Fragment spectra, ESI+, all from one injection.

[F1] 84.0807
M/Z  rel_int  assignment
56.050  440  C3H6N+ loss of C2H4
72.908  41
84.081  999  C5H10N+ (precursor)
Interpretation: Ion formula C5H10N+; adduct and structure open. A better scan would help confirm this. Estimated probability 0.98. Retention 1.8 min.
Chance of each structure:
  Prolinol, OCC1CCCN1 as [M+H-H2O]+ (0.24)
  piperidin-3-ol, OC1CCCNC1 as [M+H-H2O]+ (0.09)
  Tetrahydropyridine, C1=CNCCC1 as [M+H]+ (0.04)
  other (0.63)

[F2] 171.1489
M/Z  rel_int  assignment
55.054  25  C4H7+
72.044  244  C3H6NO+ loss of C6H13N
78.987  12
83.085  47  C6H11+ loss of C3H8N2O
89.071  487  C3H9N2O+ loss of C6H10
102.975  10
116.966  16
124.992  12
152.987  10
171.149  999  C9H19N2O+ (precursor)
Interpretation: Likely formula C9H18N2O ([M+H]+, ion C9H19N2O+). Estimated probability 0.90. Retention 1.9 min.
Chance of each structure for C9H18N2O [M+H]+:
  3-Cyclohexyl-1,1-dimethylurea, CN(C)C(=O)NC1CCCCC1 (0.28)
  other (0.72)

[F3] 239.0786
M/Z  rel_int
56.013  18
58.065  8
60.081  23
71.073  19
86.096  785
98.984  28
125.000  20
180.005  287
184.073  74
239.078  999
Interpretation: Candidate ion formulas, none certain: C7H16N2O5P+ 0.13. Precursor loses C3H9N to 180.005. Small ions: 86.096 C5H12N+. Retention 2.0 min.

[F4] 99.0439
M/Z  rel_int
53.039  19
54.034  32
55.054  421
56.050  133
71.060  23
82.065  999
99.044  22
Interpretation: Ion formula probably C5H7O2+. Retention 2.0 min.

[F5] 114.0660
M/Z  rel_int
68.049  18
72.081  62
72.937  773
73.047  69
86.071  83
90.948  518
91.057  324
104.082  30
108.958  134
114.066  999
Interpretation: Ion formula C4H8N3O+; adduct and structure open. A better scan would help confirm this. Much of the strong signal is not assigned to this ion. Retention 2.0 min.

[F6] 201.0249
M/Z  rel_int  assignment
87.019  137  C2H3N2O2+
114.029  42  C3H4N3O2+ loss of C2HNO3
115.014  840  C3H3N2O3+ loss of C2H2N2O2
130.025  999  C3H4N3O3+ loss of C2HNO2
133.024  96  C3H5N2O4+ loss of C2N2O
155.974  20
157.036  64  C4H5N4O3+ loss of CO2
158.019  20
158.976  22
201.025  301  C5H5N4O5+ (precursor)
Interpretation: Likely formula C5H4N4O5 ([M+H]+, ion C5H5N4O5+). Estimated probability 0.87. Retention 2.0 min.

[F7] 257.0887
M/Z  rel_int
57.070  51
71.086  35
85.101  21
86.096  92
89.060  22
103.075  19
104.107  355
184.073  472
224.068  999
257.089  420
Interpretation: Candidate ion formulas, none certain: C7H18N2O6P+ 0.19. Small ions: 104.107 C5H14NO+, 86.096 C5H12N+, 57.070 C4H9+. Retention 2.0 min.

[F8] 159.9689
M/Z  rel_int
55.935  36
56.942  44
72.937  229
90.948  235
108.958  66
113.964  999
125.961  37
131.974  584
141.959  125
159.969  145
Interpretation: Likely inorganic or metal-containing ion. Estimated probability 0.80. Retention 2.0 min.

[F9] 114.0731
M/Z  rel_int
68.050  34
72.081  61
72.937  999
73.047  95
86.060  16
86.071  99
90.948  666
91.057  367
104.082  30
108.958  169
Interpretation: Not annotated. Retention 2.0 min.

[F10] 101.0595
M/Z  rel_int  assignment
55.055  619  C4H7+ loss of CH2O2
57.070  49  C4H9+ loss of CO2
59.049  269  C3H7O+ loss of C2H2O
59.930  47
69.034  121  C4H5O+ loss of CH4O
73.065  924  C4H9O+ loss of CO
83.049  49  C5H7O+ loss of H2O
83.085  999
84.045  94
101.060  160  C5H9O2+ (precursor)
Interpretation: Likely formula C5H8O2 ([M+H]+, ion C5H9O2+). Estimated probability 0.99. Retention 2.0 min.
Chance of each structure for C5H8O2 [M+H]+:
  Methyl methacrylate, C=C(C)C(=O)OC (0.26)
  Tiglic acid, CC=C(C)C(=O)O (0.05)
  other (0.69)

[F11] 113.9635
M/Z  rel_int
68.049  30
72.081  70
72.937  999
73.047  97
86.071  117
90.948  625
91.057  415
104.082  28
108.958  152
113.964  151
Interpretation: Likely iron adduct ion: FeC2H4NO+. Estimated probability 0.97. Retention 2.0 min.

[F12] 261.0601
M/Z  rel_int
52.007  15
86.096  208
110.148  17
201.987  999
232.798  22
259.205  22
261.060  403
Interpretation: Precursor loses C3H9N to 201.987. Retention 2.1 min.

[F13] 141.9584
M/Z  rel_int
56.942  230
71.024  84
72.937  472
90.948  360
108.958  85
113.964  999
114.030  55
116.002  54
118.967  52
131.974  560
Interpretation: Likely inorganic or metal-containing ion. Estimated probability 0.80. Retention 2.1 min.

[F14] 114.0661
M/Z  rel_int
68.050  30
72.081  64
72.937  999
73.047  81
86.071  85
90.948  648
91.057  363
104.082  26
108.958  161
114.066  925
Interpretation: Ion formula C4H8N3O+; adduct and structure open. A better scan would help confirm this. Much of the strong signal is not assigned to this ion. Retention 2.1 min.

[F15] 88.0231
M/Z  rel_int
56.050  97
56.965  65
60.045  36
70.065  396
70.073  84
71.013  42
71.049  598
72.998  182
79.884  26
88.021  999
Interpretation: Small ions: 56.050 C3H6N+. Retention 2.1 min.

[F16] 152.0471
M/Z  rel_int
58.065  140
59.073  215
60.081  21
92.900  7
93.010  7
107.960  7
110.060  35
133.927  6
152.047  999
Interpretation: Candidate ion formulas, none certain: C4H11NO3P+ 0.15. Small ions: 60.081 C3H10N+, 58.065 C3H8N+. Retention 2.1 min.

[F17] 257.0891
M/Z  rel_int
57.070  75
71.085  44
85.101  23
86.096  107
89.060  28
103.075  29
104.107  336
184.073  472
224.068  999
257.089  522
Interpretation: Candidate ion formulas, none certain: C7H18N2O6P+ 0.31; C12H14N2NaO3+ 0.14. Small ions: 104.107 C5H14NO+, 86.096 C5H12N+, 57.070 C4H9+. Retention 2.1 min.

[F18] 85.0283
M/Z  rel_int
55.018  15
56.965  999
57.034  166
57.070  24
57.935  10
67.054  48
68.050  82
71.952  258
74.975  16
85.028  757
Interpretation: Likely formula C4H4O2 ([M+H]+, ion C4H5O2+). Retention 2.1 min.

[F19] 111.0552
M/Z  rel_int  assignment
55.055  27  C4H7+ loss of CN2O
68.049  11
69.045  7
69.070  9
82.052  157
83.060  289  C4H7N2+ loss of CO
84.044  7
92.900  13
106.004  13
111.055  999  C5H7N2O+ (precursor)
Interpretation: Likely Imidazole-4-acetaldehyde, O=CCc1c[nH]cn1 (C5H6N2O, [M+H]+). Estimated probability 0.73. Retention 2.1 min.
Chance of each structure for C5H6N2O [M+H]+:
  Imidazole-4-acetaldehyde, O=CCc1c[nH]cn1 (0.73)
  other (0.27)

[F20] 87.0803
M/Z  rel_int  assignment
53.002  49
56.965  40
59.049  83  C3H7O+ loss of C2H4
68.982  49
69.034  90
69.070  999  C5H9+ loss of H2O
69.992  66
70.065  31
72.044  58
87.080  248  C5H11O+ (precursor)
Interpretation: Likely formula C5H10O ([M+H]+, ion C5H11O+). A better scan would help confirm this. Estimated probability 0.92. Retention 2.2 min.
Chance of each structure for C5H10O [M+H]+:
  Cyclopentanol, OC1CCCC1 (0.31)
  2-methyl-3-buten-2-ol, C=CC(C)(C)O (0.05)
  other (0.64)

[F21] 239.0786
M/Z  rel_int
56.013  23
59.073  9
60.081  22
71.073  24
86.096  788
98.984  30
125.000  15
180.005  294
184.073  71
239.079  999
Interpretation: Candidate ion formulas, none certain: C7H16N2O5P+ 0.11. Precursor loses C3H9N to 180.005. Small ions: 86.096 C5H12N+. Retention 2.2 min.

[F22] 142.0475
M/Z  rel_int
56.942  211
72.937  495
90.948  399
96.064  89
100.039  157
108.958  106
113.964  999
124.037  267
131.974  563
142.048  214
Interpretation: Likely inorganic or metal-containing ion. Estimated probability 0.80. Retention 2.2 min.

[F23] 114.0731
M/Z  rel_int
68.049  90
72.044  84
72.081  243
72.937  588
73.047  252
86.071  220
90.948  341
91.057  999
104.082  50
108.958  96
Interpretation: Not annotated. Retention 2.2 min.

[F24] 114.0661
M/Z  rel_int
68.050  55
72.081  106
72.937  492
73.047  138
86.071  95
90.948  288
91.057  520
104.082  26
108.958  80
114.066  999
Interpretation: Ion formula C4H8N3O+; adduct and structure open. A better scan would help confirm this. Much of the strong signal is not assigned to this ion. Retention 2.2 min.

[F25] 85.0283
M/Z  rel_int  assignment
53.003  5
56.050  9
56.965  121
57.034  371  C3H5O+ loss of CO
57.070  9
67.054  12
68.049  16
71.952  32
75.044  5
85.028  999  C4H5O2+ (precursor)
Interpretation: Likely formula C4H4O2 ([M+H]+, ion C4H5O2+). Estimated probability 0.86. Retention 2.3 min.

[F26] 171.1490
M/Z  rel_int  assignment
55.054  22  C4H7+
72.044  233  C3H6NO+ loss of C6H13N
73.028  17
83.085  63  C6H11+ loss of C3H8N2O
84.959  11
89.071  475  C3H9N2O+ loss of C6H10
125.071  21
152.932  25
168.968  10
171.149  999  C9H19N2O+ (precursor)
Interpretation: Likely formula C9H18N2O ([M+H]+, ion C9H19N2O+). Estimated probability 0.89. Retention 2.3 min.
Chance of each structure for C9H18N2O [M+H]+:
  3-Cyclohexyl-1,1-dimethylurea, CN(C)C(=O)NC1CCCCC1 (0.28)
  other (0.72)

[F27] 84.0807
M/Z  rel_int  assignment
56.050  999  C3H6N+ loss of C2H4
57.085  16
84.081  275  C5H10N+ (precursor)
Interpretation: Likely formula C5H9N ([M+H]+, ion C5H10N+). A better scan would help confirm this. Estimated probability 0.89. Retention 2.3 min.
Chance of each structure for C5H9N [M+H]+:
  Pentanenitrile, CCCCC#N (0.33)
  2-Methylbutyronitrile, CCC(C)C#N (0.14)
  1-methyl-1-azaspiro[2.2]pentane, CN1CC12CC2 (0.05)
  other (0.48)

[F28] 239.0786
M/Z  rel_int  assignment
56.013  21
59.073  8
60.081  20
71.073  23
86.096  786  C5H12N+
98.984  32  C2H4KO2+
124.999  20
180.005  302  C6H7KNO3+ loss of C3H9N
184.073  73  C7H15KNO2+ loss of C2HNO
239.079  999  C9H16KN2O3+ (precursor)
Interpretation: Ion formula probably C9H16KN2O3+. Another ion of the same compound would help confirm this. Estimated probability 0.63. Retention 2.3 min.

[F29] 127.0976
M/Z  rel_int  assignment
68.050  76  C4H6N+ loss of CH5N3
85.076  999  C4H9N2+ loss of CH2N2
110.071  483  C5H8N3+ loss of NH3
127.098  924  C5H11N4+ (precursor)
Interpretation: Likely formula C5H10N4 ([M+H]+, ion C5H11N4+). Likely class: Organonitrogen compounds. Estimated probability 0.87. Retention 2.3 min.
Chance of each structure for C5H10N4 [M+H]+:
  2-(3-cyanopropyl)guanidine, N#CCCCN=C(N)N (0.49)
  5,6-dihydro-1H-pyridazine-2-carboximidamide, N=C(N)N1C=CCCN1 (0.04)
  other (0.47)

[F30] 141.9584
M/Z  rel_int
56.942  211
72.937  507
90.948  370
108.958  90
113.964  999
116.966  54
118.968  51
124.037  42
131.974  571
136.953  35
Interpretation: Likely inorganic or metal-containing ion. Estimated probability 0.80. Retention 2.3 min.

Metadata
Organism or sample type: Homo sapiens
Method: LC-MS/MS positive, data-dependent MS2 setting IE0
Material: plasma
Project: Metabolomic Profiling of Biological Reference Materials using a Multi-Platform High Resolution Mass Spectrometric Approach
